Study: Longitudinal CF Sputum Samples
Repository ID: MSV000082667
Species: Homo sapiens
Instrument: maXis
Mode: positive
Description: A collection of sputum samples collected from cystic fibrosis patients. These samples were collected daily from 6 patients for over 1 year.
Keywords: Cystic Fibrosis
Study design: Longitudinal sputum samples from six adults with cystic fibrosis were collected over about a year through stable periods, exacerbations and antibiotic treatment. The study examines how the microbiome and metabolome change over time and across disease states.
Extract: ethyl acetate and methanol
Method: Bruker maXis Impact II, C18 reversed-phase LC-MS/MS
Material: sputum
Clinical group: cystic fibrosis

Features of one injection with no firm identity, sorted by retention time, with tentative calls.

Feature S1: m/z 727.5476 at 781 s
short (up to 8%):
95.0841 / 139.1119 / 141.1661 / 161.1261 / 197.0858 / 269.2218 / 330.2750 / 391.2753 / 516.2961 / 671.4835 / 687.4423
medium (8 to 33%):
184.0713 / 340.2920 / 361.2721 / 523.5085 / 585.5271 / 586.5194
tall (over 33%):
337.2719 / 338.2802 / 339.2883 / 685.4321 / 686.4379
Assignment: Small ions: 139.1119 C9H15O+. No confident formula. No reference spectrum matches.

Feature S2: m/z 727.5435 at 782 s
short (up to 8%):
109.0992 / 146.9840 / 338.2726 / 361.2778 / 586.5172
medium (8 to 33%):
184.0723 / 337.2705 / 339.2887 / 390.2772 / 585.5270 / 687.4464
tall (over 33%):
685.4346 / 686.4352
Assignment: Best ion formula, uncertain: C41H77NO7P+. What was isolated is the M+1 isotope of that ion.

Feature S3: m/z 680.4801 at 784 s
short (up to 8%):
184.0708 / 440.2089 / 497.2713 / 553.3323 / 665.4614
medium (8 to 33%):
439.2023 [C26H32O4P+] / 496.2697 / 609.3958 / 664.4565
tall (over 33%):
495.2660 [C30H40O4P+] / 551.3275 [C34H48O4P+] / 552.3303 / 607.3898 [C38H56O4P+] / 608.3926 / 663.4520 [C42H64O4P+]
Assignment: [M+NH4]+ of C42H63O4P; best candidate, uncertain: Tris(2,4-di-tert-butylphenyl)phosphate, CC(C)(C)c1ccc(OP(=O)(Oc2ccc(C(C)(C)C)cc2C(C)(C)C)Oc2ccc(C(C)(C)C)cc2C(C)(C)C)c(C(C)(C)C)c1. Likely class: Organic phosphoric acids and derivatives.
Possible structures for C42H63O4P [M+NH4]+ (probability): Tris(2,4-di-tert-butylphenyl)phosphate, CC(C)(C)c1ccc(OP(=O)(Oc2ccc(C(C)(C)C)cc2C(C)(C)C)Oc2ccc(C(C)(C)C)cc2C(C)(C)C)c(C(C)(C)C)c1: 63%; something else: 37%

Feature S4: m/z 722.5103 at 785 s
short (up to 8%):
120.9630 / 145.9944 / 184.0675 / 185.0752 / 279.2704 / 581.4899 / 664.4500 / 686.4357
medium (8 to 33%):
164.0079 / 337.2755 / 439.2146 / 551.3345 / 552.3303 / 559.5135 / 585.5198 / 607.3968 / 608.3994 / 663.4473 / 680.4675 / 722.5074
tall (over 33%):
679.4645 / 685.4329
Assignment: Best ion formula, uncertain: C41H73NO7P+. A better scan would help confirm this.

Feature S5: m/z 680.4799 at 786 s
short (up to 8%):
440.2059 / 497.2738 / 553.3356 / 609.3942 / 665.4629
medium (8 to 33%):
439.2041 / 496.2682 / 608.3929 / 664.4567
tall (over 33%):
495.2655 [C30H40O4P+] / 551.3275 [C34H48O4P+] / 552.3306 / 607.3902 [C38H56O4P+] / 663.4529 [C42H64O4P+]
Assignment: [M+NH4]+ of C42H63O4P; best candidate, uncertain: Tris(2,4-di-tert-butylphenyl)phosphate, CC(C)(C)c1ccc(OP(=O)(Oc2ccc(C(C)(C)C)cc2C(C)(C)C)Oc2ccc(C(C)(C)C)cc2C(C)(C)C)c(C(C)(C)C)c1. Likely class: Organic phosphoric acids and derivatives.
Possible structures for C42H63O4P [M+NH4]+ (probability): Tris(2,4-di-tert-butylphenyl)phosphate, CC(C)(C)c1ccc(OP(=O)(Oc2ccc(C(C)(C)C)cc2C(C)(C)C)Oc2ccc(C(C)(C)C)cc2C(C)(C)C)c(C(C)(C)C)c1: 63%; something else: 37%

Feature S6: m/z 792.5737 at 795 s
short (up to 8%):
130.0962 / 186.0759 / 341.3029 [C21H41O3+] / 352.2874 / 603.5486 / 604.5345 / 733.5155 / 788.6078 / 790.5312
medium (8 to 33%):
185.0764 / 339.2881 [C21H39O3+] / 607.5554
tall (over 33%):
184.0724 / 605.5496 [C39H73O4+] / 606.5513
Assignment: Best ion formula, uncertain: C42H83NO10P+. A better scan would help confirm this.

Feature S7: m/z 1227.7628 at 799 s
short (up to 8%):
168.0668 / 368.1397 [C28H18N+] / 520.5134 / 521.5112 / 691.2709 / 700.5776 / 751.5327 / 782.5620 / 808.5779 / 862.6158 [C46H88NO13+] / 1158.3827 / 1209.7612
medium (8 to 33%):
204.0839 / 367.1400 [C21H21NO5+•] / 528.1915
tall (over 33%):
366.1413 [C17H22N2O7+•]
Assignment: C60H111N2O23+; most likely C60H110N2O23 as [M+H]+. No structure assigned. A better scan would help confirm this.
Possible structures for C60H110N2O23 [M+H]+ (probability): Gb4Cer d18:1/16:0, CCCCCCCCCCCCCC=CC(O)C(COC1OC(CO)C(OC2OC(CO)C(OC3OC(CO)C(O)C(OC4OC(CO)C(O)C(O)C4NC(C)=O)C3O)C(O)C2O)C(O)C1O)NC(=O)CCCCCCCCCCCCCCC: 7%; GA1 d18:0/28:5, CCCCCCC=CCCCCCCCC(=O)NC(COC1OC(CO)C(OC2OC(CO)C(OC3OC(CO)C(O)C(OC4OC(CO)C(O)C(O)C4O)C3NC(C)=O)C(O)C2O)C(O)C1O)C(O)CCCCCCCCCCCCCCC: 6%; GA1 d18:0/32:6, CCCCCCCCCC=CCCCCC(=O)NC(COC1OC(CO)C(OC2OC(CO)C(OC3OC(CO)C(O)C(OC4OC(CO)C(O)C(O)C4O)C3NC(C)=O)C(O)C2O)C(O)C1O)C(O)CCCCCCCCCCCCCCC: 6%; GA1 d18:1/16:0, CCCCCCCCCCCCCC=CC(O)C(COC1OC(CO)C(OC2OC(CO)C(OC3OC(CO)C(O)C(OC4OC(CO)C(O)C(O)C4O)C3NC(C)=O)C(O)C2O)C(O)C1O)NC(=O)CCCCCCCCCCCCCCC: 6%; GA1 d20:0/14:1, CCCCC=CCCCCCCCC(=O)NC(COC1OC(CO)C(OC2OC(CO)C(OC3OC(CO)C(O)C(OC4OC(CO)C(O)C(O)C4O)C3NC(C)=O)C(O)C2O)C(O)C1O)C(O)CCCCCCCCCCCCCCCCC: 4%; something else: 71%
